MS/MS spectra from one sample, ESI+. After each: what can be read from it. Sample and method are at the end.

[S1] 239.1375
84.0805   12 "C5H10N+"
107.0584   51 "C6H7N2+"
118.0616   12
119.0578   16 "C7H7N2+"
120.0782   15
133.0736   8 "C8H9N2+"
147.0900   16 "C9H11N2+ loss of C3H8O3"
175.1211   100 "C11H15N2+ loss of CH2O2 + H2O"
176.1285   13
221.1274   55 "C12H17N2O2+ loss of H2O"
ID: Ion C12H19N2O3+, likely [M+H]+ of C12H18N2O3; structure open. A better scan would help confirm this. tR 140 s.

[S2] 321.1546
86.0947   17 "C5H12N+"
135.0642   17
143.1160   22 "C7H15N2O+"
203.0909   100 "C10H11N4O+"
207.1112   29 "C11H15N2O2+"
219.1107   61 "C12H15N2O2+"
221.1015   31 "C10H13N4O2+"
303.1438   18 "C15H19N4O3+ loss of H2O"
319.1644   70
321.1544   78 "C15H21N4O4+ precursor"
ID: Best ion formula, uncertain: C15H21N4O4+. tR 142 s.

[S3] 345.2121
86.0950   46 "C5H12N+"
116.0706   13 "C5H10NO2+"
141.0992   34 "C7H13N2O+"
146.0890   13
155.1143   31
178.0709   10
183.1107   15 "C9H15N2O2+"
200.1366   28 "C9H18N3O2+"
201.1238   9
343.1964   100
ID: Ion C15H29N4O5+, likely [M+H]+ of C15H28N4O5; structure open. tR 116 s.

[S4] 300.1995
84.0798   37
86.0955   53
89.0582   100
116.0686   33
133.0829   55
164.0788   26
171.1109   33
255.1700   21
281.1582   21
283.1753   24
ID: Small ions: 116.0686 C5H10NO2+, 89.0582 C4H9O2+, 86.0955 C5H12N+, 84.0798 C5H10N+. No confident formula. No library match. tR 120 s.

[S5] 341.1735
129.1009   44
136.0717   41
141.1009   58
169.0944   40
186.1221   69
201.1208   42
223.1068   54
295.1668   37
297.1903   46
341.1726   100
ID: Precursor loses CH2O2 to 295.1668. No confident formula. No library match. tR 133 s.

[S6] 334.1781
84.0788   21 "C5H10N+"
86.0949   58 "C5H12N+"
120.0785   36
129.0990   31
135.0515   18
136.0732   19 "C8H10NO+"
157.1309   34 "C8H17N2O+"
173.1269   28 "C8H17N2O2+"
180.0998   100 "C10H14NO2+"
235.1053   17
ID: Best ion formula, uncertain: C14H28N3O4S+. tR 142 s.

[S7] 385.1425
110.0691   58
156.0745   31
181.0842   49 "C10H13O3+"
194.0374   28
225.0562   22 "C11H13O3S+"
227.0730   10 "C11H15O3S+"
237.0569   100 "C12H13O3S+"
297.1556   13
326.1033   12 "C15H20NO5S+ loss of C2H5NO"
340.2234   36
ID: Best ion formula, uncertain: C17H25N2O6S+. tR 109 s.

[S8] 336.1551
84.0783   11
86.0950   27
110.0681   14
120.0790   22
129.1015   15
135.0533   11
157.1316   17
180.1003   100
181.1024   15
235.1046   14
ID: Tentative formulas, best first: C16H22N3O5+ 0.77. If right, neutral C16H21N3O5, [M+H]+. If C16H22N3O5+: peaks explained: 235.1046 C12H15N2O3+, 180.1003 C10H14NO2+, 157.1316 C8H17N2O+, 135.0533 C7H7N2O+, 129.1015 C6H13N2O+, 86.0950 C5H12N+, 84.0783 C5H10N+. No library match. tR 141 s.

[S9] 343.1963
70.0654   12 "C4H8N+"
86.0948   19 "C5H12N+"
116.0691   12 "C5H10NO2+"
141.0993   17 "C7H13N2O+"
146.0912   20 "C5H12N3O2+"
155.1151   19 "C8H15N2O+"
200.1372   33 "C9H18N3O2+"
201.1238   10
341.1786   24
343.1960   100 "C15H27N4O5+ precursor"
ID: Ion C15H27N4O5+, likely [M+H]+ of C15H26N4O5; structure open. Likely class: Carboxylic acids and derivatives. A better scan would help confirm this. tR 114 s.
Candidates for C15H26N4O5 [M+H]+, with the chance of each: Asn-Ile-Pro, CCC(C)C(NC(=O)C(N)CC(N)=O)C(=O)N1CCCC1C(=O)O 0.13; Asn-Leu-Pro, CC(C)CC(NC(=O)C(N)CC(N)=O)C(=O)N1CCCC1C(=O)O 0.03; something else 0.84

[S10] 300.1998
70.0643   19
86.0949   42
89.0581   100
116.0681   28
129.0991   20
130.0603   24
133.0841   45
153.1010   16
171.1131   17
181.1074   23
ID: Small ions: 89.0581 C4H9O2+, 86.0949 C5H12N+, 70.0643 C4H8N+. No confident formula. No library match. tR 121 s.

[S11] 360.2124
84.0422   38 "C4H6NO+"
84.0791   44 "C5H10N+"
86.0947   75 "C5H12N+"
102.0529   48 "C4H8NO2+"
120.0790   31
129.0997   29 "C6H13N2O+"
136.0725   30
183.1107   42 "C9H15N2O2+"
197.1264   64 "C10H17N2O2+"
215.1380   100 "C10H19N2O3+"
ID: [M+H]+ of C16H29N3O6; a weak lead is Glu-Val-Leu, CC(C)CC(NC(=O)C(NC(=O)C(N)CCC(=O)O)C(C)C)C(=O)O or something close to it. tR 141 s.
Candidates for C16H29N3O6 [M+H]+, with the chance of each: Glu-Val-Leu, CC(C)CC(NC(=O)C(NC(=O)C(N)CCC(=O)O)C(C)C)C(=O)O 0.11; Glu-Leu-Val, CC(C)CC(NC(=O)C(N)CCC(=O)O)C(=O)NC(C(=O)O)C(C)C 0.09; Glu-Val-Ile, CCC(C)C(NC(=O)C(NC(=O)C(N)CCC(=O)O)C(C)C)C(=O)O 0.04; Glu-Ile-Val, CCC(C)C(NC(=O)C(N)CCC(=O)O)C(=O)NC(C(=O)O)C(C)C 0.04; something else 0.72

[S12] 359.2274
72.0796   42 "C4H10N+"
84.0428   56 "C4H6NO+"
86.0946   100 "C5H12N+"
102.0528   40 "C4H8NO2+"
143.1158   48 "C7H15N2O+"
156.0785   52 "C11H10N+"
183.1096   82 "C9H15N2O2+"
196.1424   49 "C10H18N3O+"
197.1255   80 "C10H17N2O2+"
201.1225   41 "C9H17N2O3+"
ID: [M+H]+ of C16H30N4O5; a weak lead is Gln-Val-Leu, CC(C)CC(NC(=O)C(NC(=O)C(N)CCC(N)=O)C(C)C)C(=O)O or something close to it. tR 131 s.

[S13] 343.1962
86.0940   35 "C5H12N+"
116.0690   21 "C5H10NO2+"
141.0995   20 "C7H13N2O+"
146.0914   20 "C5H12N3O2+"
155.1152   26 "C8H15N2O+"
183.1131   19
200.1371   28 "C9H18N3O2+"
201.1205   13 "C9H17N2O3+"
341.1820   31
343.1969   100 "C15H27N4O5+ precursor"
ID: Ion C15H27N4O5+, likely [M+H]+ of C15H26N4O5; structure open. Likely class: Carboxylic acids and derivatives. A better scan would help confirm this. tR 117 s.
Candidates for C15H26N4O5 [M+H]+, with the chance of each: Asn-Ile-Pro, CCC(C)C(NC(=O)C(N)CC(N)=O)C(=O)N1CCCC1C(=O)O 0.13; Asn-Leu-Pro, CC(C)CC(NC(=O)C(N)CC(N)=O)C(=O)N1CCCC1C(=O)O 0.03; something else 0.84

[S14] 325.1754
84.0794   16 "C5H10N+"
86.0943   17 "C5H12N+"
120.0785   24
136.0727   12 "C8H10NO+"
164.1045   17 "C10H14NO+"
189.0999   19 "C11H13N2O+"
192.1007   23 "C11H14NO2+"
207.1106   82 "C11H15N2O2+"
210.1116   100 "C11H16NO3+"
325.1760   82 "C16H25N2O5+ precursor"
ID: Best ion formula, uncertain: C16H25N2O5+. A better scan would help confirm this. tR 136 s.

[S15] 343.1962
86.0946   23 "C5H12N+"
110.0681   12
136.0735   10 "C8H10NO+"
155.1163   10 "C8H15N2O+"
179.0874   11
200.1335   11
237.0565   27
244.0974   13
341.1794   20
343.1940   100 "C15H27N4O5+ precursor"
ID: Ion C15H27N4O5+, likely [M+H]+ of C15H26N4O5; structure open. Likely class: Carboxylic acids and derivatives. A better scan would help confirm this. tR 104 s.
Candidates for C15H26N4O5 [M+H]+, with the chance of each: Asn-Ile-Pro, CCC(C)C(NC(=O)C(N)CC(N)=O)C(=O)N1CCCC1C(=O)O 0.13; Asn-Leu-Pro, CC(C)CC(NC(=O)C(N)CC(N)=O)C(=O)N1CCCC1C(=O)O 0.03; something else 0.84

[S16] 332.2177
72.0790   13 "C4H10N+"
86.0948   30 "C5H12N+"
101.0681   25
120.0788   16
128.1051   16 "C7H14NO+"
129.1005   22 "C6H13N2O+"
173.1264   100 "C8H17N2O2+"
174.1275   12
180.0990   22 "C10H14NO2+"
187.1422   47 "C9H19N2O2+"
ID: Ion C15H30N3O5+, likely [M+H]+ of C15H29N3O5; structure open. tR 137 s.
Candidates for C15H29N3O5 [M+H]+, with the chance of each: Thr-Val-Ile, CCC(C)C(NC(=O)C(NC(=O)C(N)C(C)O)C(C)C)C(=O)O 0.19; Thr-Val-Leu, CC(C)CC(NC(=O)C(NC(=O)C(N)C(C)O)C(C)C)C(=O)O 0.17; something else 0.64

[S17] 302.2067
72.0796   28 "C4H10N+"
84.0789   29 "C5H10N+"
86.0945   36 "C5H12N+"
116.0669   20
120.0784   29
129.1002   23 "C6H13N2O+"
143.1164   100 "C7H15N2O+"
157.1308   18 "C8H17N2O+"
171.1109   16 "C8H15N2O2+"
285.1249   17
ID: Ion C14H28N3O4+, likely [M+H]+ of C14H27N3O4; structure open. A better scan would help confirm this. tR 134 s.
Candidates for C14H27N3O4 [M+H]+, with the chance of each: Ala-Leu-Val, CC(C)CC(NC(=O)C(C)N)C(=O)NC(C(=O)O)C(C)C 0.10; Ala-Ile-Val, CCC(C)C(NC(=O)C(C)N)C(=O)NC(C(=O)O)C(C)C 0.09; something else 0.81

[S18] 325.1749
101.0575   8 "C5H9O2+"
107.0582   9 "C6H7N2+"
189.0999   16 "C11H13N2O+"
207.1111   100 "C11H15N2O2+"
208.1140   13
225.1217   7 "C11H17N2O3+"
325.1748   69 "C16H25N2O5+ precursor"
ID: Ion C16H25N2O5+, likely [M+H]+ of C16H24N2O5; structure open. A better scan would help confirm this. tR 120 s.

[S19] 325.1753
101.0576   6 "C5H9O2+"
110.0686   7
189.1000   10 "C11H13N2O+"
207.1116   100 "C11H15N2O2+"
208.1144   14
225.1206   17 "C11H17N2O3+"
279.1706   7
280.1646   26
323.1575   6
325.1746   72 "C16H25N2O5+ precursor"
ID: Best ion formula, uncertain: C16H25N2O5+. tR 108 s.

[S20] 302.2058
70.0633   15 "C4H8N+"
72.0794   57 "C4H10N+"
84.0798   21 "C5H10N+"
86.0952   37 "C5H12N+"
120.0785   38
129.0999   35 "C6H13N2O+"
136.0737   19 "C8H10NO+"
143.1159   100 "C7H15N2O+"
195.0899   52
285.1231   32
ID: Ion C14H28N3O4+, likely [M+H]+ of C14H27N3O4; structure open. A better scan would help confirm this. tR 136 s.
Candidates for C14H27N3O4 [M+H]+, with the chance of each: Ala-Leu-Val, CC(C)CC(NC(=O)C(C)N)C(=O)NC(C(=O)O)C(C)C 0.10; Ala-Ile-Val, CCC(C)C(NC(=O)C(C)N)C(=O)NC(C(=O)O)C(C)C 0.09; something else 0.81

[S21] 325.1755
82.0645   4 "C5H8N+"
101.0575   7 "C5H9O2+"
107.0579   8 "C6H7N2+"
189.1006   15 "C11H13N2O+"
207.1109   100 "C11H15N2O2+"
208.1135   11
225.1212   15 "C11H17N2O3+"
280.1655   11
325.1753   65 "C16H25N2O5+ precursor"
ID: Best ion formula, uncertain: C16H25N2O5+. A better scan would help confirm this. tR 109 s.

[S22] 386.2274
86.0938   6 "C5H12N+"
110.0688   45 "C5H8N3+"
146.0896   7 "C5H12N3O2+"
156.0739   33 "C6H10N3O2+"
159.1106   10 "C7H15N2O2+"
171.1472   12 "C9H19N2O+"
297.1544   13
340.2226   37 "C17H30N3O4+ loss of CH2O2"
341.2234   8
386.2275   100 "C18H32N3O6+ precursor"
ID: Best ion formula, uncertain: C18H32N3O6+. A better scan would help confirm this. tR 98 s.

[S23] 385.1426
110.0695   38
156.0739   16
181.0834   41 "C10H13O3+"
194.0380   36
225.0560   19 "C11H13O3S+"
237.0568   100 "C12H13O3S+"
238.0591   15
297.1532   12
326.1060   12
340.2206   14
ID: Best ion formula, uncertain: C17H25N2O6S+. tR 111 s.

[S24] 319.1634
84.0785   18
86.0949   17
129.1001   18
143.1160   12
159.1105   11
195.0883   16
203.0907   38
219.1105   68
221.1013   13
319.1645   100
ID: Small ions: 86.0949 C5H12N+, 84.0785 C5H10N+. No confident formula. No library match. tR 144 s.

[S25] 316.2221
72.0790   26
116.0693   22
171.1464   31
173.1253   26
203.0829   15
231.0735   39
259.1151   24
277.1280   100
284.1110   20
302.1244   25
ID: Composition C15H30N3O4+; not identified further. A better scan would help confirm this. Some main peaks are unassigned, so the spectrum may be mixed. tR 114 s.

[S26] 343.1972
86.0942   17 "C5H12N+"
141.1005   13 "C7H13N2O+"
146.0883   12
155.1171   14 "C8H15N2O+"
183.1110   9 "C9H15N2O2+"
200.1376   18 "C9H18N3O2+"
224.0944   10
237.0536   9
341.1819   29
343.1966   100 "C15H27N4O5+ precursor"
ID: Best ion formula, uncertain: C15H27N4O5+. tR 112 s.
Candidates for C15H26N4O5 [M+H]+, with the chance of each: Leu-Asn-Pro, CC(C)CC(N)C(=O)NC(CC(N)=O)C(=O)N1CCCC1C(=O)O 0.05; Asn-Ile-Pro, CCC(C)C(NC(=O)C(N)CC(N)=O)C(=O)N1CCCC1C(=O)O 0.05; something else 0.90

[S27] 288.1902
84.0790   20 "C5H10N+"
86.0948   98 "C5H12N+"
107.0469   22
116.0688   18 "C5H10NO2+"
120.0774   14
129.0995   15 "C6H13N2O+"
143.1156   100 "C7H15N2O+"
146.0581   15 "C9H8NO+"
157.0599   17 "C6H9N2O3+"
173.0690   15
ID: Best ion formula, uncertain: C13H26N3O4+. tR 116 s.
Candidates for C13H25N3O4 [M+H]+, with the chance of each: Gly-Ile-Val, CCC(C)C(NC(=O)CN)C(=O)NC(C(=O)O)C(C)C 0.21; Gly-Leu-Val, CC(C)CC(NC(=O)CN)C(=O)NC(C(=O)O)C(C)C 0.07; Ile-Gly-Val, CCC(C)C(N)C(=O)NCC(=O)NC(C(=O)O)C(C)C 0.05; Leu-Gly-Val, CC(C)CC(N)C(=O)NCC(=O)NC(C(=O)O)C(C)C 0.05; Val-Gly-Ile, CCC(C)C(NC(=O)CNC(=O)C(N)C(C)C)C(=O)O 0.04; something else 0.58

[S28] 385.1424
181.0836   49 "C10H13O3+"
194.0378   35
196.0524   11
206.0874   8
222.1107   9 "C12H16NO3+"
225.0557   25 "C11H13O3S+"
227.0712   8 "C11H15O3S+"
237.0561   100 "C12H13O3S+"
238.0592   15
326.1037   10 "C15H20NO5S+ loss of C2H5NO"
ID: Best ion formula, uncertain: C17H25N2O6S+. tR 120 s.

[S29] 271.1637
86.0953   7 "C5H12N+"
94.0627   10 "C6H8N+"
108.0783   12 "C7H10N+"
126.0890   11 "C7H12NO+"
134.0929   6
136.0735   23 "C8H10NO+"
154.0845   11 "C8H12NO2+"
171.1114   9 "C8H15N2O2+"
226.0428   24
271.1633   100 "C13H23N2O4+ precursor"
ID: Ion C13H23N2O4+, likely [M+H]+ of C13H22N2O4; structure open. A better scan would help confirm this. tR 121 s.

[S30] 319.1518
132.0416   17
150.0531   10 "C8H8NO2+"
231.0751   31 "C12H11N2O3+ loss of C2H8N4"
233.1389   12 "C12H17N4O+ loss of C2H2N2O2"
259.1176   44 "C13H15N4O2+ loss of CH4N2O"
277.1290   100 "C13H17N4O3+ loss of CH2N2"
278.1335   12
284.1149   27
302.1244   30 "C14H16N5O3+ loss of NH3"
303.1283   11
ID: Best ion formula, uncertain: C14H19N6O3+. A better scan would help confirm this. tR 109 s.

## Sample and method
Organism: Homo sapiens
Mass spectrometer: maXis
Sample: material: homogenized human fecal material; method: positive polarity, maXis Q-TOF
Study: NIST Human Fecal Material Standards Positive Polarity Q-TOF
